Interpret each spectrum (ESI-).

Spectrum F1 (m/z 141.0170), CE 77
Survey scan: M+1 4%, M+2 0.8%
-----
> 59.0139; 9999 C2H3O2- (C2H3NaO2 lost)
-----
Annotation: Tentative composition C4H6NaO4-. Another ion of the same compound would help confirm this. Estimated probability 0.90. It comes off at 3.9 min.

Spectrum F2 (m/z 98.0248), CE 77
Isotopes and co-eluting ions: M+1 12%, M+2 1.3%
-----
> 98.0248; 9999 C4H4NO2- precursor
> 71.0138; 81 C3H3O2- (HCN lost)
> 61.9884; 64
-----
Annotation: The ion is C4H4NO2-. Estimated probability 0.99. It comes off at 3.9 min.

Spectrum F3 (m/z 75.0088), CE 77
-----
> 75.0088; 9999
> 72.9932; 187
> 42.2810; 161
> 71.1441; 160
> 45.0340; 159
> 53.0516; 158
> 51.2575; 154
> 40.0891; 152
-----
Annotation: Ion C2H3O3-, likely [M-H]- of C2H4O3; structure open. It comes off at 3.8 min.

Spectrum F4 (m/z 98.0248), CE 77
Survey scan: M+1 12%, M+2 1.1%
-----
> 98.0248; 9999 C4H4NO2- precursor
> 71.0140; 68 C3H3O2- (HCN lost)
> 61.9883; 66
-----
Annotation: The ion is C4H4NO2-. Estimated probability 0.99. It comes off at 4.0 min.

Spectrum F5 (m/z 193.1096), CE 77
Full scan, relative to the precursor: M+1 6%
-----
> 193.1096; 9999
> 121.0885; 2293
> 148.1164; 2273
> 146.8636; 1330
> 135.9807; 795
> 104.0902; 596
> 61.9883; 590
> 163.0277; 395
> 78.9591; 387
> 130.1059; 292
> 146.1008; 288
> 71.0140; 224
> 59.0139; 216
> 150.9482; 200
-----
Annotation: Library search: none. No formula scored well. Small ions: 59.0139 C2H3O2-. It comes off at 3.9 min.

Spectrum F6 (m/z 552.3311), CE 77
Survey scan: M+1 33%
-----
> 255.2331; 9999 C16H31O2-
> 480.3094; 2040 C23H47NO7P- (C3H4O2 lost)
> 78.9590; 1725 O3P-
> 59.0139; 1005 C2H3O2-
> 224.0694; 870 C7H15NO5P-
-----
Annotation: Tentatively the lipid PC 18:0;O (C26H52NO9P, [M-H]-). Estimated probability 0.75. It comes off at 3.9 min.

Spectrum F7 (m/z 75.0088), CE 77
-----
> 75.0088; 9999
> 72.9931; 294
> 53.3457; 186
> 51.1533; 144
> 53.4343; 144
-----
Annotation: The ion is C2H3O3-. This scan alone may not settle the call. It comes off at 4.0 min.

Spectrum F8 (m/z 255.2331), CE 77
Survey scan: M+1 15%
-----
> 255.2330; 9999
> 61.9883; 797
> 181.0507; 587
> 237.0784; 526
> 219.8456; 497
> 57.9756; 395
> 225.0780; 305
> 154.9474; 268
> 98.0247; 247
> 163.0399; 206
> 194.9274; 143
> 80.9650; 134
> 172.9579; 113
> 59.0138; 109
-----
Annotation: Tentative composition C16H31O2-. It comes off at 3.8 min.

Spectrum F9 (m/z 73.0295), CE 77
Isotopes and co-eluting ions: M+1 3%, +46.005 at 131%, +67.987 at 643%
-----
> 73.0296; 9999 C3H5O2- precursor
> 44.9982; 658 CHO2- (C2H4 lost)
> 44.7843; 149
> 59.3601; 147
> 45.2961; 132
> 62.9170; 116
-----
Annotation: The ion is C3H5O2-. Estimated probability 1.00. It comes off at 4.0 min.
Ranked candidates: propionate, CCC(=O)O as [M-H]-, p=0.10; Hydroxyacetone, CC(=O)CO as [M-H]-, p=0.04; Methyl acetate, COC(C)=O as [M-H]-, p=0.03; Glycerol, OCC(O)CO as [M-H-H2O]-, p=0.03; something else, p=0.80

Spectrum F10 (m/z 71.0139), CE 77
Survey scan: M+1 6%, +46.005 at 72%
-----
> 71.0139; 9999 C3H3O2- precursor
> 41.0033; 445 C2HO- (CH2O lost)
> 53.0034; 118 C3HO- (H2O lost)
> 43.0190; 99 C2H3O- (CO lost)
> 60.0645; 79
> 49.9427; 75
> 68.0958; 74
-----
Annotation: The ion is C3H3O2-. May be an in-source fragment. Estimated probability 1.00. It comes off at 3.9 min.

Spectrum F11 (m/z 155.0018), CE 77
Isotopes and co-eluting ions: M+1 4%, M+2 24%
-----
> 59.0139; 9999 C2H3O2- (CH4O3S lost)
> 61.9884; 679
> 94.9253; 609
> 112.9233; 430
> 85.0042; 420
> 41.9986; 397
> 76.9703; 377
> 67.9222; 371
> 114.0910; 367
-----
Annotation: Tentative composition C3H7O5S-. This scan alone may not settle the call. Estimated probability 0.82. It comes off at 3.8 min.

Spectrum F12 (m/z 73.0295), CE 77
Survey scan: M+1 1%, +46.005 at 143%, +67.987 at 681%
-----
> 73.0296; 9999 C3H5O2- precursor
> 44.9982; 547 CHO2- (C2H4 lost)
> 65.3649; 134
> 64.7999; 119
> 57.6964; 107
-----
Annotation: The ion is C3H5O2-. This scan alone may not settle the call. Estimated probability 0.98. It comes off at 3.9 min.
Ranked candidates for C3H6O2 [M-H]-: propionate, CCC(=O)O, p=0.26; something else, p=0.74

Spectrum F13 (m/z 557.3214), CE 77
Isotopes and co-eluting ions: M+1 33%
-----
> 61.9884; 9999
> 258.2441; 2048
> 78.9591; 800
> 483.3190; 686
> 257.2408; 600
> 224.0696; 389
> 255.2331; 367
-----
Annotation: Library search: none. Formula candidates: C24H50N2O10P-, score 0.09. It comes off at 4.0 min.

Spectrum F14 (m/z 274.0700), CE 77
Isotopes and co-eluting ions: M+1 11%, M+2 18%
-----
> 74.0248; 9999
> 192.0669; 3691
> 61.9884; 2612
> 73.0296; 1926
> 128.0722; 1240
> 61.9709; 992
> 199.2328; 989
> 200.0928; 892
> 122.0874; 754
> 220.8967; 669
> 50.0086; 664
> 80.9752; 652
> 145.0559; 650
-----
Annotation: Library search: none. Formula candidates: C12H11F3NO3-, score 0.30. Small ions: 128.0722 C6H10NO2-, 74.0248 C2H4NO2-, 73.0296 C3H5O2-. It comes off at 3.8 min.

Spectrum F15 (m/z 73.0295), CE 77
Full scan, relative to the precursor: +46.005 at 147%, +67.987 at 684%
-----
> 73.0295; 9999 C3H5O2- precursor
> 44.9983; 583 CHO2- (C2H4 lost)
> 55.0088; 138
> 50.1705; 126
> 67.5387; 102
> 43.6361; 100
-----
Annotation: The ion is C3H5O2-. Estimated probability 0.99. It comes off at 3.8 min.
Ranked candidates: propionate, CCC(=O)O as [M-H]-, p=0.10; Hydroxyacetone, CC(=O)CO as [M-H]-, p=0.05; Glycerol, OCC(O)CO as [M-H-H2O]-, p=0.03; Methyl acetate, COC(C)=O as [M-H]-, p=0.03; something else, p=0.79

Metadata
Species: Mus musculus
MS platform: Thermo orbitrap exploris 240
Preparation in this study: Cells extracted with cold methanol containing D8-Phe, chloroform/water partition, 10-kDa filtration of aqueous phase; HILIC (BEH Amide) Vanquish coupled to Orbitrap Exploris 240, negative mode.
Material: differentiated brown adipocytes
Time: 24 h
Genotype: MBC knockout
Treatment: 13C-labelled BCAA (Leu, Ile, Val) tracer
Sample metadata: Cell
Project: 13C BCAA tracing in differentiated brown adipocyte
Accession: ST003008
